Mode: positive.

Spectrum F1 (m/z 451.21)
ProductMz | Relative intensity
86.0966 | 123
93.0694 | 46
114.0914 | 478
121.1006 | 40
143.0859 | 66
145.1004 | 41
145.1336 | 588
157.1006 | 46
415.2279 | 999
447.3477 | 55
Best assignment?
Fragments with one fitting formula: 145.1336 C7H17N2O+, 114.0914 C6H12NO+, 86.0966 C5H12N+. Retention 559 s.

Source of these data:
Source given for the study: environmental samples
MS platform: Q Exactive
Study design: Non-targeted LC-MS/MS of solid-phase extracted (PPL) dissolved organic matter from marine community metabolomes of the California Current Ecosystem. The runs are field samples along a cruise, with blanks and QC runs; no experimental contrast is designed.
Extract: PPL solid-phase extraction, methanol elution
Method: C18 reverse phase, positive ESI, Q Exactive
Latitude and longitude as deposited: 34.85 N, 121.42 W
Material: seawater dissolved organic matter
Dataset: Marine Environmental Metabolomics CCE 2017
